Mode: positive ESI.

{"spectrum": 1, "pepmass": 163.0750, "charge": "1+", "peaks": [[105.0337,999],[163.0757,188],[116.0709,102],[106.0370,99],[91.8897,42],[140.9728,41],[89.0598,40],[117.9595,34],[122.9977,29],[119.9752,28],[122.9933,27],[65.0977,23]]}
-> Best ion formula, uncertain: C10H11O2+. This scan alone may not settle the call. Estimated probability 0.59. RT = 304 s.
Peak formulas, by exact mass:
  105.0337 C7H5O+ loss of C3H6O
  163.0757 C10H11O2+ (precursor)
Structure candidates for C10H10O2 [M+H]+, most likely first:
  Benzoylacetone, CC(=O)CC(=O)c1ccccc1, p=0.21
  Allyl benzoate, C=CCOC(=O)c1ccccc1, p=0.10
  other, p=0.69

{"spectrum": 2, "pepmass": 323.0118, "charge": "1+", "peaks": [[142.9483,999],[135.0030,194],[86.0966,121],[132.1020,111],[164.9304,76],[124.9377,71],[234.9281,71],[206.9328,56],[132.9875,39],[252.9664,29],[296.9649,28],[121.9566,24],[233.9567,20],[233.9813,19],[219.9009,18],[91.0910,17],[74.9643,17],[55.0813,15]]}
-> Reads as inorganic or metal-containing ion. Estimated probability 0.80. RT = 19 s

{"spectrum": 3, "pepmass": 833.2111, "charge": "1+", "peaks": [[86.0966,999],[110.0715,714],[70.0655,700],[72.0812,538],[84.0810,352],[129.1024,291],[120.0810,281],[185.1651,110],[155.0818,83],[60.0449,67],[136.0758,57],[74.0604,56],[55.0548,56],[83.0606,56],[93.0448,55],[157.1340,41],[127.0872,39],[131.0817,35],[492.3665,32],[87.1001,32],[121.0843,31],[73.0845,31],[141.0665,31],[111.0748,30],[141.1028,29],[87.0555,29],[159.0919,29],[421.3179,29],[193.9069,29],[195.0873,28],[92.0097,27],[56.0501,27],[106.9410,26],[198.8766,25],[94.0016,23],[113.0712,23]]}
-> By mass alone: 155.0818 C7H11N2O2+, 136.0758 C8H10NO+, 129.1024 C6H13N2O+, 120.0810 C8H10N+, 110.0715 C5H8N3+, 93.0448 C5H5N2+, 86.0966 C5H12N+, 84.0810 C5H10N+, 83.0606 C4H7N2+, 74.0604 C3H8NO+, 72.0812 C4H10N+, 70.0655 C4H8N+, 60.0449 C2H6NO+. No formula scored well. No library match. RT = 216 s

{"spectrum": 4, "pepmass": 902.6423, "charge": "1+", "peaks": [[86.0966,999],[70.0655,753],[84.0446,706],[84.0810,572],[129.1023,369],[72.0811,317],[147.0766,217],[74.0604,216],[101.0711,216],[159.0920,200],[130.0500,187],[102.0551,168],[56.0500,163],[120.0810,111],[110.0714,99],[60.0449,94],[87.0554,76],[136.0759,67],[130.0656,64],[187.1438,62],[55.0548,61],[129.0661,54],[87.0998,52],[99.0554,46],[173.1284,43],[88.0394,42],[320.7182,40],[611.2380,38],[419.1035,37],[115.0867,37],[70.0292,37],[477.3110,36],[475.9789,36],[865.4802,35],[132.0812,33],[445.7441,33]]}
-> By mass alone: 159.0920 C10H11N2+, 147.0766 C5H11N2O3+, 136.0759 C8H10NO+, 130.0656 C9H8N+, 130.0500 C5H8NO3+, 129.1023 C6H13N2O+, 129.0661 C5H9N2O2+, 120.0810 C8H10N+, 110.0714 C5H8N3+, 102.0551 C4H8NO2+, 101.0711 C4H9N2O+, 87.0554 C3H7N2O+, 86.0966 C5H12N+, 84.0810 C5H10N+, 84.0446 C4H6NO+, 74.0604 C3H8NO+, 72.0811 C4H10N+, 70.0655 C4H8N+, 60.0449 C2H6NO+, 56.0500 C3H6N+. No formula scored well. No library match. RT = 262 s

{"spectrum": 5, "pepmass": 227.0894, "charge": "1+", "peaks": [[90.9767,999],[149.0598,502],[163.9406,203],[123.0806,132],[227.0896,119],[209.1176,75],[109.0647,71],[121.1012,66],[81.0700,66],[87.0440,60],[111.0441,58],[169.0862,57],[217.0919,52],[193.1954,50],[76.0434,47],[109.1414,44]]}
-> The ion is C9H16NaO5+. This ion alone may not settle the call. Much of the strong signal is not assigned to this ion. RT = 137 s

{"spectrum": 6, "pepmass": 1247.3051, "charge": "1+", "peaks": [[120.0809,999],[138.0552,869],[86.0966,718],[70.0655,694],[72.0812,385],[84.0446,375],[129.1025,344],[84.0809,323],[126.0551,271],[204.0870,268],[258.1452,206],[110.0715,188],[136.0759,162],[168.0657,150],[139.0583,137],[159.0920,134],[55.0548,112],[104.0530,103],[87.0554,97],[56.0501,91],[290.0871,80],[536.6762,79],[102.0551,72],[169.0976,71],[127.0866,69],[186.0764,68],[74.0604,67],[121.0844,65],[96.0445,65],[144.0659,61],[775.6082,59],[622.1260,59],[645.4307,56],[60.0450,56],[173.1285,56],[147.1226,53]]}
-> By mass alone: 173.1285 C8H17N2O2+, 169.0976 C8H13N2O2+, 168.0657 C8H10NO3+, 159.0920 C10H11N2+, 144.0659 C6H10NO3+, 138.0552 C7H8NO2+, 136.0759 C8H10NO+, 129.1025 C6H13N2O+, 127.0866 C6H11N2O+, 126.0551 C6H8NO2+, 120.0809 C8H10N+, 110.0715 C5H8N3+, 102.0551 C4H8NO2+, 96.0445 C5H6NO+, 87.0554 C3H7N2O+, 86.0966 C5H12N+, 84.0809 C5H10N+, 84.0446 C4H6NO+, 74.0604 C3H8NO+, 72.0812 C4H10N+, 70.0655 C4H8N+. No formula scored well. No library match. RT = 247 s

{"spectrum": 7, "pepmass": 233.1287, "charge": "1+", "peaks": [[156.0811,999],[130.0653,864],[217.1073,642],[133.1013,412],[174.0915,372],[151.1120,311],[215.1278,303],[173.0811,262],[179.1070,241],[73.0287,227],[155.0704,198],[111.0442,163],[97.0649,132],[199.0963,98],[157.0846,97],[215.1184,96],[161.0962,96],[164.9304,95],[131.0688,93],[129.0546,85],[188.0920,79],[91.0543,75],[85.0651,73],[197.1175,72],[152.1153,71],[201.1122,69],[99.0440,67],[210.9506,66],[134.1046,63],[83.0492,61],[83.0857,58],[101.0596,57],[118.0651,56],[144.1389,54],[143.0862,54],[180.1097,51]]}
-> Best ion formula, uncertain: C13H17N2O2+. Estimated probability 0.62. RT = 155 s.
Peak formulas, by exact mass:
  73.0287 C3H5O2+ loss of C10H12N2
  83.0492 C5H7O+ loss of C8H10N2O
  83.0857 C6H11+ loss of C7H6N2O2
  85.0651 C5H9O+ loss of C8H8N2O
  91.0543 C7H7+ loss of C6H10N2O2
  97.0649 C6H9O+ loss of C7H8N2O
  99.0440 C5H7O2+ loss of C8H10N2
  101.0596 C5H9O2+ loss of C8H8N2
  111.0442 C6H7O2+ loss of C7H10N2
  118.0651 C8H8N+ loss of C5H9NO2
  130.0653 C9H8N+ loss of C4H9NO2
  133.1013 C10H13+ loss of C3H4N2O2
  143.0862 C11H11+ loss of C2H6N2O2
  151.1120 C10H15O+ loss of C3H2N2O
  156.0811 C11H10N+ loss of C2H7NO2
  161.0962 C11H13O+ loss of C2H4N2O
  174.0915 C11H12NO+ loss of C2H5NO
  179.1070 C11H15O2+ loss of C2H2N2
  215.1184 C13H15N2O+ loss of H2O
Structure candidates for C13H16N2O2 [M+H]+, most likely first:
  N-acetyl-l-tryptophanol, CC(=O)NC(CO)Cc1c[nH]c2ccccc12, p=0.17
  other, p=0.83

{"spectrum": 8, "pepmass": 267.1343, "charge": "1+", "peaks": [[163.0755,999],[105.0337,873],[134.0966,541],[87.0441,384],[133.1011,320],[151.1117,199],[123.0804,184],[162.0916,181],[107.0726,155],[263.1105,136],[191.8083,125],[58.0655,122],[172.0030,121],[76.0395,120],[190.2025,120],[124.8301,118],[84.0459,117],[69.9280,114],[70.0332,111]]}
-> The ion is C13H19N2O4+. This scan alone may not settle the call. Estimated probability 0.94. RT = 165 s.
Peak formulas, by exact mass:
  58.0655 C3H8N+
  76.0395 C2H6NO2+ loss of C11H13NO2
  87.0441 C4H7O2+ loss of C9H12N2O2
  105.0337 C7H5O+ loss of C6H14N2O3
  107.0726 C7H9N+•
  123.0804 C8H11O+ loss of C5H8N2O3
  133.1011 C10H13+ loss of C3H6N2O4
  134.0966 C9H12N+ loss of C4H7NO4
  151.1117 C10H15O+ loss of C3H4N2O3
  162.0916 C10H12NO+ loss of C3H7NO3
  163.0755 C10H11O2+ loss of C3H8N2O2

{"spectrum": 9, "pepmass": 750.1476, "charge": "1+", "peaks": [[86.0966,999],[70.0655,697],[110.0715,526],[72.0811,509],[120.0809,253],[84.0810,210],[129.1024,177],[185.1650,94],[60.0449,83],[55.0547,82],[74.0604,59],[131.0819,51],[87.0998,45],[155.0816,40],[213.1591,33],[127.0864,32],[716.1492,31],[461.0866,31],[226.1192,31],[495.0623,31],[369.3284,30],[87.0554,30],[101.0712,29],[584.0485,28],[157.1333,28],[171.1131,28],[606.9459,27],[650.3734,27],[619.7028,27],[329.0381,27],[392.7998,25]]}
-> By mass alone: 131.0819 C5H11N2O2+, 129.1024 C6H13N2O+, 120.0809 C8H10N+, 110.0715 C5H8N3+, 86.0966 C5H12N+, 84.0810 C5H10N+, 74.0604 C3H8NO+, 72.0811 C4H10N+, 70.0655 C4H8N+, 60.0449 C2H6NO+, 55.0547 C4H7+. No formula scored well. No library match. RT = 217 s

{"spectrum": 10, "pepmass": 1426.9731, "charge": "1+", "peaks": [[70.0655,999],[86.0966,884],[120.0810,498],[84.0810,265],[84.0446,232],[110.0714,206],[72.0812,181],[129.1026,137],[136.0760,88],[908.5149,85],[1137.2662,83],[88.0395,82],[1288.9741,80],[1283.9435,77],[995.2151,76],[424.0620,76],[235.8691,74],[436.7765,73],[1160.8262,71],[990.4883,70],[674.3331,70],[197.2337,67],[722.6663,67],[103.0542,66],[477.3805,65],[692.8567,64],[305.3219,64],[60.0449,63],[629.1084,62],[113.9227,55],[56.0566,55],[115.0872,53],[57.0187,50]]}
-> By mass alone: 136.0760 C8H10NO+, 129.1026 C6H13N2O+, 120.0810 C8H10N+, 115.0872 C5H11N2O+, 110.0714 C5H8N3+, 103.0542 C8H7+, 88.0395 C3H6NO2+, 86.0966 C5H12N+, 84.0810 C5H10N+, 84.0446 C4H6NO+, 72.0812 C4H10N+, 70.0655 C4H8N+, 60.0449 C2H6NO+. No formula scored well. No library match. RT = 217 s

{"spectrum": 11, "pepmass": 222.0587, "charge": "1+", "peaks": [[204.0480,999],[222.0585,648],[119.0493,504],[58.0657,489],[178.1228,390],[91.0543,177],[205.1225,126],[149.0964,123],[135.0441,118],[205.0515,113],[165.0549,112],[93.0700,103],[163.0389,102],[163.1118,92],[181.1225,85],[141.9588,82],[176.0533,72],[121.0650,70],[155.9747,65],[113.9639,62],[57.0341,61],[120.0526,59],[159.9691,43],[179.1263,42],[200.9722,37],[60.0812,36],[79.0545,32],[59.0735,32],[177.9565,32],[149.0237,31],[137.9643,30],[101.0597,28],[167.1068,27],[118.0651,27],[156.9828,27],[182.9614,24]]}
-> Best ion formula, uncertain: C11H12NO2S+. Estimated probability 0.69. RT = 183 s.
Peak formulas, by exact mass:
  57.0341 C3H5O+ loss of C8H7NOS
  58.0657 C3H8N+ loss of C8H4O2S
  91.0543 C7H7+ loss of C4H5NO2S
  93.0700 C7H9+ loss of C4H3NO2S
  113.9639 C3NO2S+ loss of C8H12
  119.0493 C8H7O+ loss of C3H5NOS
  121.0650 C8H9O+ loss of C3H3NOS
  135.0441 C8H7O2+ loss of C3H5NS
  176.0533 C10H10NS+ loss of CH2O2
  204.0480 C11H10NOS+ loss of H2O
  222.0585 C11H12NO2S+ (precursor)

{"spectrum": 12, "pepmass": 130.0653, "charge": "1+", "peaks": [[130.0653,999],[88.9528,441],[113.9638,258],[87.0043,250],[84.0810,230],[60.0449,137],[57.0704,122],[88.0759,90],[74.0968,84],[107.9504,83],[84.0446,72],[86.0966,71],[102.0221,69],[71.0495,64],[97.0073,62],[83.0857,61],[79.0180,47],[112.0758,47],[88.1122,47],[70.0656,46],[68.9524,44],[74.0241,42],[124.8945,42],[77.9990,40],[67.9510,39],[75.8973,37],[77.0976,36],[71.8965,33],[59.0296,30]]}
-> Best ion formula, uncertain: C9H8N+. May be an in-source fragment. RT = 200 s

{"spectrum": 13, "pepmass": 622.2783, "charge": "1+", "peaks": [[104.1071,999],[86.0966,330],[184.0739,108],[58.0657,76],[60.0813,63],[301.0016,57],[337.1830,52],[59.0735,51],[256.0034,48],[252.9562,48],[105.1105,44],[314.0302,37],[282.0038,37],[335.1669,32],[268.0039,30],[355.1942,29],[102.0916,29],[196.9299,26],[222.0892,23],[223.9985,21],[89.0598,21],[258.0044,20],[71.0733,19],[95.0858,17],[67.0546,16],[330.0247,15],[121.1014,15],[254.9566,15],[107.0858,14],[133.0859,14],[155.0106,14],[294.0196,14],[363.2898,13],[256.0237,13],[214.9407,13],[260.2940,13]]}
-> By mass alone: 104.1071 C5H14NO+, 86.0966 C5H12N+, 60.0813 C3H10N+, 58.0657 C3H8N+. No formula scored well. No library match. RT = 313 s

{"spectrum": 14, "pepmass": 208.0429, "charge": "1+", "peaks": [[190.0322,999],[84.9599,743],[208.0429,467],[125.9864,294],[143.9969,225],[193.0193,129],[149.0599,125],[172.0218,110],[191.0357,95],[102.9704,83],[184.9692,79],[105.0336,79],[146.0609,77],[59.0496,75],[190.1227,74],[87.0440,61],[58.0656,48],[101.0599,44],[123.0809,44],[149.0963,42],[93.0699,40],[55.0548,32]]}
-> Likely formula C10H9NO2S ([M+H]+, ion C10H10NO2S+). Likely class: Azoles. Estimated probability 0.89. RT = 135 s.
Peak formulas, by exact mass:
  87.0440 C4H7O2+ loss of C6H3NS
  93.0699 C7H9+ loss of C3HNO2S
  105.0336 C7H5O+ loss of C3H5NOS
  146.0609 C9H8NO+ loss of CH2OS
  149.0599 C9H9O2+ loss of CHNS
  172.0218 C10H6NS+ loss of 2 H2O
  190.0322 C10H8NOS+ loss of H2O
  193.0193 C9H7NO2S+•
  208.0429 C10H10NO2S+ (precursor)
Structure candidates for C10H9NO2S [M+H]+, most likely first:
  Aeruginol, OCc1csc(-c2ccccc2O)n1, p=0.43
  4-[4-(hydroxymethyl)-1,3-thiazol-2-yl]phenol, OCc1csc(-c2ccc(O)cc2)n1, p=0.10
  other, p=0.47

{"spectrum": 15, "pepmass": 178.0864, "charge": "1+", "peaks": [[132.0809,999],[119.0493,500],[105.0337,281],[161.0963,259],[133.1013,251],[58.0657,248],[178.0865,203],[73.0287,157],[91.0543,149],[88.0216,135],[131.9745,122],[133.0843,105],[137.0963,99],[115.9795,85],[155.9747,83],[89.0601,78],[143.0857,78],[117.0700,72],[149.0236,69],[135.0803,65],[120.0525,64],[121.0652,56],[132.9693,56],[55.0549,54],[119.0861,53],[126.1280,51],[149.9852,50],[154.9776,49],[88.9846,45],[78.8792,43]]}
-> Likely formula C10H11NO2 ([M+H]+, ion C10H12NO2+). Estimated probability 0.79. RT = 154 s.
Peak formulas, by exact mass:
  55.0549 C4H7+ loss of C6H5NO2
  58.0657 C3H8N+ loss of C7H4O2
  73.0287 C3H5O2+ loss of C7H7N
  91.0543 C7H7+ loss of C3H5NO2
  105.0337 C7H5O+ loss of C3H7NO
  117.0700 C9H9+ loss of CH3NO2
  119.0493 C8H7O+ loss of C2H5NO
  119.0861 C9H11+ loss of CHNO2
  121.0652 C8H9O+ loss of C2H3NO
  132.0809 C9H10N+ loss of CH2O2
  135.0803 C9H11O+ loss of HNCO
  178.0865 C10H12NO2+ (precursor)

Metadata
Species: Mus musculus
Mass spectrometer: Q Exactive
Method: C18 positive mode DDA Q Exactive
Material: serum
Title: Maternal Infant Mouse Antibiotics
